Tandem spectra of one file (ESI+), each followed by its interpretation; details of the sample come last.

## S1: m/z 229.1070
top [> 60 %]: 167.0701 [C9H11O3+ (C2H6O2 lost)] | mid [5–25 %]: 86.0969, 90.0918, 116.0708, 130.1226, 168.0735, 229.1045 | low [≤ 5 %]: 81.0705, 85.0652, 93.0702, 95.0859, 97.0651, 99.0444, 109.0651, 121.0651, 123.0805, 125.0599, 125.0964, 149.0592, 151.0749, 167.1066, 169.0858 [C9H13O3+ (C2H4O2 lost)], 174.9898, 181.0856, 183.0997, 189.0438, 193.0857 [C11H13O3+ (2 H2O lost)], 211.0777
Result: C11H17O5+; most likely C11H16O5 as [M+H]+. No structure assigned. (p = 0.83). RT 0.9 min.

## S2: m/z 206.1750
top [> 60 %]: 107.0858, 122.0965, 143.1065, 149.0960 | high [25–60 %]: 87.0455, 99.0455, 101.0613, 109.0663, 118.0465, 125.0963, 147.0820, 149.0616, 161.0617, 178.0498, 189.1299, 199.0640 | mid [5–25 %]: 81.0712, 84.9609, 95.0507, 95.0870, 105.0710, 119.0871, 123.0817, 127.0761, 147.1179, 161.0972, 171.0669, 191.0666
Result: Best ion formula, uncertain: C10H24NO3+. Much of the strong signal is not assigned to this ion. RT 0.9 min.

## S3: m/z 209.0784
top [> 60 %]: 167.0701 [C9H11O3+ (H3NaO lost)], 209.0784 [precursor] | high [25–60 %]: 149.0597 [C9H9O2+ (H5NaO2 lost)] | mid [5–25 %]: 83.0504, 87.0454, 93.0704 [C7H9+ (C2H5NaO4 lost)], 95.0496 [C6H7O+ (C3H7NaO3 lost)], 95.0862 [C7H11+ (C2H3NaO4 lost)], 99.0454, 105.0339 [C7H5O+ (C2H9NaO3 lost)], 107.0859 [C8H11+ (CH3NaO4 lost)], 109.0652 [C7H9O+ (C2H5NaO3 lost)], 118.0465, 121.0650 [C8H9O+ (CH5NaO3 lost)], 123.0806, 149.0983, 151.0408, 151.0773, 163.0773, 164.0432, 165.0927, 177.0543, 181.0855, 187.0301, 191.1093, 193.0130, 193.0857, 205.0407
Result: Best ion formula, uncertain: C9H14NaO4+. A better scan would help confirm this. (p = 0.72). RT 0.9 min.

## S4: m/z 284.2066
top [> 60 %]: 239.1486 [C10H23O6+ (C2H7N lost)] | high [25–60 %]: 89.0602 [C4H9O2+ (C8H21NO4 lost)], 133.0859 | mid [5–25 %]: 177.1120, 217.0746, 240.1520, 245.0689 | low [≤ 5 %]: 90.0634, 134.0892, 151.0960 [C6H15O4+ (C6H15NO2 lost)], 171.0854, 180.0910, 195.1222, 199.0633, 206.0692, 284.2074 [precursor]
Result: [M+NH4]+ of C12H26O6; best candidate, uncertain: 3,6,9,12,15-Pentaoxaheptadecan-1-ol, CCOCCOCCOCCOCCOCCO. Likely class: Organooxygen compounds. (p = 0.54). RT 0.9 min.
Possible structures for C12H26O6 [M+NH4]+ (probability): 3,6,9,12,15-Pentaoxaheptadecan-1-ol, CCOCCOCCOCCOCCOCCO (54%); something else (46%)

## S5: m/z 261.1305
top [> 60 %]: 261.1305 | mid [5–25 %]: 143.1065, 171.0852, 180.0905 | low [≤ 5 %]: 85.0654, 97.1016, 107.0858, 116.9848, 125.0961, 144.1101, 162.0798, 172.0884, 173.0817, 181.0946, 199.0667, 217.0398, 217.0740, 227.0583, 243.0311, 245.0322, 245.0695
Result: The ion is C10H22NaO6+. This ion alone may not settle the call. RT 1.0 min.

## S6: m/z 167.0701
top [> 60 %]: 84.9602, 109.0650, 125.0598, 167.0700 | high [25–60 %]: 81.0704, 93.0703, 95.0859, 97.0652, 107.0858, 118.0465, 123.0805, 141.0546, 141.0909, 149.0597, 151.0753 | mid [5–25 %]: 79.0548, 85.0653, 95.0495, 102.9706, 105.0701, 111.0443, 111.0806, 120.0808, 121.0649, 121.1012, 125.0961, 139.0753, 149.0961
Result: Losses from the precursor: H2O to 149.0597, C2H2O to 125.0598, C2H2O3 to 93.0703, C3H2O3 to 81.0704. Low-mass fragments fit 141.0546 C7H9O3+, 125.0598 C7H9O2+, 121.0649 C8H9O+, 111.0806 C7H11O+, 111.0443 C6H7O2+, 109.0650 C7H9O+, 107.0858 C8H11+, 105.0701 C8H9+, 97.0652 C6H9O+, 95.0859 C7H11+, 95.0495 C6H7O+, 93.0703 C7H9+, 85.0653 C5H9O+, 81.0704 C6H9+, 79.0548 C6H7+. RT 1.0 min.

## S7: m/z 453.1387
top [> 60 %]: 139.0388 [C7H7O3+] | high [25–60 %]: 123.0441 [C7H7O2+], 291.0858 [C15H15O6+ (C6H10O5 lost)] | mid [5–25 %]: 140.0423, 147.0439 [C9H7O2+], 165.0544 [C9H9O3+], 207.0652 [C11H11O4+], 292.0891 | low [≤ 5 %]: 85.0298, 124.0491, 148.0490, 151.0391 [C8H7O3+], 163.0412, 166.0602, 169.0516, 273.0754
Result: Tentatively Catechin 7-O-glucopyranoside, OCC1OC(Oc2cc(O)c3c(c2)OC(c2ccc(O)c(O)c2)C(O)C3)C(O)C(O)C1O or a related isomer (C21H24O11, [M+H]+). Likely class: Flavonoids. (p = 0.50). RT 1.0 min.
Possible structures for C21H24O11 [M+H]+ (probability): Catechin 7-O-glucopyranoside, OCC1OC(Oc2cc(O)c3c(c2)OC(c2ccc(O)c(O)c2)C(O)C3)C(O)C(O)C1O (50%); Catechin-5-O-glucoside, OCC1OC(Oc2cc(O)cc3c2CC(O)C(c2ccc(O)c(O)c2)O3)C(O)C(O)C1O (17%); Catechin 4'-O-glucopyranoside, OCC1OC(Oc2ccc(C3Oc4cc(O)cc(O)c4CC3O)cc2O)C(O)C(O)C1O (7%); Catechin 3'-glucoside, OCC1OC(Oc2cc(C3Oc4cc(O)cc(O)c4CC3O)ccc2O)C(O)C(O)C1O (5%); something else (21%)

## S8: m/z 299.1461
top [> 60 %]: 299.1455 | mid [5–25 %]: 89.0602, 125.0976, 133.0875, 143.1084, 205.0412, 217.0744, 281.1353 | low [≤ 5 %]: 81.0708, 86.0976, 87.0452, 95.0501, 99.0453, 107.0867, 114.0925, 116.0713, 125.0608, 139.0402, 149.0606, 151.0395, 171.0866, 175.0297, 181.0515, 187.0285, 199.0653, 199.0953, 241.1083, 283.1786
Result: Losses from the precursor: H2O to 281.1353. Low-mass fragments fit 116.0713 C5H10NO2+, 89.0602 C4H9O2+. RT 1.0 min.

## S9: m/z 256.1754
top [> 60 %]: 89.0602 [C4H9O2+ (*CCOCCO)], 133.0859, 239.1484 [C10H23O6+ (NH3 lost)] | mid [5–25 %]: 134.0892, 151.0964 [C6H15O4+ (*OCCOCCOCCO)], 171.0853, 177.1118 [C8H17O4+ (*CCOCCOCCOCCO)], 215.0371, 240.1520 | low [≤ 5 %]: 87.0445, 90.0634, 95.0497, 99.0444, 107.0707, 109.0650, 111.0806 [C7H11O+ (C3H15NO5 lost)], 123.1168 [C9H15+ (CH11NO6 lost)], 125.0964, 195.1222 [C8H19O5+ (*OCCOCCOCCOCCO)], 217.0741, 221.1176, 240.0553
Result: [M+NH4]+ of C10H22O6, probably pentaethylene glycol, OCCOCCOCCOCCOCCO. Likely class: Organooxygen compounds. (p = 0.89). RT 1.0 min.
Possible structures for C10H22O6 [M+NH4]+ (probability): pentaethylene glycol, OCCOCCOCCOCCOCCO (89%); something else (11%)

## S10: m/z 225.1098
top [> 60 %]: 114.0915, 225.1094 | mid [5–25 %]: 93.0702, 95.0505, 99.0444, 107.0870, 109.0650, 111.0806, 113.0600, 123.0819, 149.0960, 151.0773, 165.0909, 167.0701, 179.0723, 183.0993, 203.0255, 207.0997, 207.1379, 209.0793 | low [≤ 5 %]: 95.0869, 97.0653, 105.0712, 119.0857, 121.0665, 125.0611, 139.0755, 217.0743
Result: Best ion formula, uncertain: C10H18NaO4+. Possibly formed in the source. RT 1.0 min.

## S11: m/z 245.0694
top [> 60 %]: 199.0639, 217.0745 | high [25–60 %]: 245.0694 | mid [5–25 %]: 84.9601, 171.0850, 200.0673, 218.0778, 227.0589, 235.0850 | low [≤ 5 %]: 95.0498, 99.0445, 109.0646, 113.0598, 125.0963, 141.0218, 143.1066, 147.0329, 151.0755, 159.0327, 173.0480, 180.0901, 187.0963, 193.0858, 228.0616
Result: Reads as metal adduct ion. (p = 0.85). RT 1.0 min.

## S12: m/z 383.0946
top [> 60 %]: 383.0942 [precursor] | mid [5–25 %]: 185.0419 [C6H10NaO5+ (C9H10O5 lost)], 221.0415 [C9H10NaO5+ (C6H10O5 lost)] | low [≤ 5 %]: 85.0298, 97.0292 [C5H5O2+], 99.0451, 103.0404, 104.1083, 114.0929, 125.0970, 127.0406, 145.0510, 163.0612, 181.0511, 183.1011 [C10H15O3+ (C5H5NaO7 lost)], 184.0753, 186.0481, 217.0769, 220.0358, 222.0483, 225.1122 [C12H17O4+ (C3H3NaO6 lost)]
Result: [M+Na]+ of C15H20O10; probably Benzoic acid + 1O, 2MeO, O-Hex, COc1cc(C(=O)OC2OC(CO)C(O)C(O)C2O)cc(OC)c1O or a near isomer. Likely class: Tannins. (p = 0.82). RT 1.1 min.
Possible structures for C15H20O10 [M+Na]+ (probability): Benzoic acid + 1O, 2MeO, O-Hex, COc1cc(C(=O)OC2OC(CO)C(O)C(O)C2O)cc(OC)c1O (13%); Glucosyringic acid, COc1cc(C(=O)O)cc(OC)c1OC1OC(CO)C(O)C(O)C1O (4%); something else (83%)

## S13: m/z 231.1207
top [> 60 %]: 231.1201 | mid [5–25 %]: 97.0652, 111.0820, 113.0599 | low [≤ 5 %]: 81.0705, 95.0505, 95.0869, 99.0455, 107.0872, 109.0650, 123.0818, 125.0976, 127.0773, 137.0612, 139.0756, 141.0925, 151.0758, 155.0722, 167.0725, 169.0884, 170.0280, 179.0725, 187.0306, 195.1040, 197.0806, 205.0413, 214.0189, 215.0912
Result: Best ion formula, uncertain: C9H20NaO5+. This ion alone may not settle the call. RT 1.1 min.

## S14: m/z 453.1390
top [> 60 %]: 139.0389 [C7H7O3+] | high [25–60 %]: 123.0442 [C7H7O2+], 291.0861 [C15H15O6+ (C6H10O5 lost)] | mid [5–25 %]: 85.0289 [C4H5O2+], 140.0424, 147.0440 [C9H7O2+], 165.0546 [C9H9O3+], 207.0656 [C11H11O4+], 292.0898 | low [≤ 5 %]: 124.0489, 151.0406, 181.0523, 273.0781
Result: Tentatively Catechin 7-O-glucopyranoside, OCC1OC(Oc2cc(O)c3c(c2)OC(c2ccc(O)c(O)c2)C(O)C3)C(O)C(O)C1O or a related isomer (C21H24O11, [M+H]+). Likely class: Flavonoids. (p = 0.50). RT 1.1 min.
Possible structures for C21H24O11 [M+H]+ (probability): Catechin 7-O-glucopyranoside, OCC1OC(Oc2cc(O)c3c(c2)OC(c2ccc(O)c(O)c2)C(O)C3)C(O)C(O)C1O (50%); Catechin-5-O-glucoside, OCC1OC(Oc2cc(O)cc3c2CC(O)C(c2ccc(O)c(O)c2)O3)C(O)C(O)C1O (17%); Catechin 4'-O-glucopyranoside, OCC1OC(Oc2ccc(C3Oc4cc(O)cc(O)c4CC3O)cc2O)C(O)C(O)C1O (7%); Catechin 3'-glucoside, OCC1OC(Oc2cc(C3Oc4cc(O)cc(O)c4CC3O)ccc2O)C(O)C(O)C1O (5%); something else (21%)

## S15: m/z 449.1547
top [> 60 %]: 130.0499 [C5H8NO3+], 147.0763 [C5H11N2O3+], 303.0859 [C16H15O6+ (C5H10N2O3 lost)] | high [25–60 %]: 151.0388 [C8H7O3+] | mid [5–25 %]: 84.0448 [C4H6NO+], 123.0441 [C7H7O2+], 139.0405, 148.0815, 181.0516, 304.0882 | low [≤ 5 %]: 101.0721, 131.0548, 147.0451 [C9H7O2+], 163.0405, 188.0727, 193.0506
Result: C21H25N2O9+; most likely C21H24N2O9 as [M+H]+. No structure assigned. (p = 0.88). RT 1.1 min.
Possible structures for C21H24N2O9 [M+H]+ (probability): NC(=O)CCC(NCc1c(O)cc(O)c2c1OC(c1ccc(O)c(O)c1)C(O)C2)C(=O)O (in silico) (15%); something else (85%)

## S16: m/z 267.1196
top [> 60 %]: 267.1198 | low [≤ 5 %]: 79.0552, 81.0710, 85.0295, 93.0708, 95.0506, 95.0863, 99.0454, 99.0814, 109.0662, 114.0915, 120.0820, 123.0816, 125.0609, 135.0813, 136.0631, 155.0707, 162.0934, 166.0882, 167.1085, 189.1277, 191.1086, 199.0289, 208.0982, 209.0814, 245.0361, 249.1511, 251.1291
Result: Low-mass fragments fit 155.0707 C8H11O3+, 95.0863 C7H11+. RT 1.1 min.

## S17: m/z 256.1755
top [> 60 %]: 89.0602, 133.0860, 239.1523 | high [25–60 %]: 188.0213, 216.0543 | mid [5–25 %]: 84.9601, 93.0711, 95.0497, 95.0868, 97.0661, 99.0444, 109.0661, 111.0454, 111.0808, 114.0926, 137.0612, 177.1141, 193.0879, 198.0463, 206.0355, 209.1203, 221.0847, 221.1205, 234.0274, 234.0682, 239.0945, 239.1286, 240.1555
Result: [M+NH4]+ of C10H22O6; best candidate, uncertain: pentaethylene glycol, OCCOCCOCCOCCOCCO. RT 1.1 min.

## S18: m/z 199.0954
top [> 60 %]: 140.0467 [C7H8O3+•] | high [25–60 %]: 95.0495 [C6H7O+ (C4H8O3 lost)], 155.0701 [C8H11O3+ (C2H4O lost)] | mid [5–25 %]: 81.0704 [C6H9+ (C4H6O4 lost)], 83.0497 [C5H7O+ (C5H8O3 lost)], 93.0704 [C7H9+ (C3H6O4 lost)], 95.0861 [C7H11+ (C3H4O4 lost)], 97.0652 [C6H9O+ (C4H6O3 lost)], 99.0444 [C5H7O2+ (C5H8O2 lost)], 99.0810 [C6H11O+ (C4H4O3 lost)], 107.0494 [C7H7O+ (C3H8O3 lost)], 107.0858 [C8H11+ (C2H4O4 lost)], 109.0651 [C7H9O+ (C3H6O3 lost)], 111.0807 [C7H11O+ (C3H4O3 lost)], 121.0650 [C8H9O+ (C2H6O3 lost)], 123.0442 [C7H7O2+ (C3H8O2 lost)], 123.0804, 128.9507, 135.0804, 139.0752 [C8H11O2+ (C2H4O2 lost)], 141.0493, 153.0909, 163.0752 [C10H11O2+ (2 H2O lost)], 165.0911, 181.0495, 181.0856 [C10H13O3+ (H2O lost)], 183.1013, 199.0947 [precursor]
Result: C10H15O4+; most likely C10H14O4 as [M+H]+. No structure assigned. A better scan would help confirm this. (p = 0.72). RT 1.1 min.

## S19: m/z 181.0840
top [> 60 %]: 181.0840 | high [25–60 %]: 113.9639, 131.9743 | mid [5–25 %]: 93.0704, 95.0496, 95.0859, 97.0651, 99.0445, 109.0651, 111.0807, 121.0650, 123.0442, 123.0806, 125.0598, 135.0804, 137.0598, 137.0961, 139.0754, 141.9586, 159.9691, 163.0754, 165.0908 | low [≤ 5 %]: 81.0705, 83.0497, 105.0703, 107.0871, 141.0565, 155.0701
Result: Best ion formula, uncertain: C8H14NaO3+. The call may need more than this one scan. RT 1.1 min.

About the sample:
Listed for the study as a whole: Homo sapiens, environmental samples
Instrument: Orbitrap (Q-Exactive)
Preparation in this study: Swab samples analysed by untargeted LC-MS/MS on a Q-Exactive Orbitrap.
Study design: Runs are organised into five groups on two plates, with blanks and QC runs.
Material: swab
MassIVE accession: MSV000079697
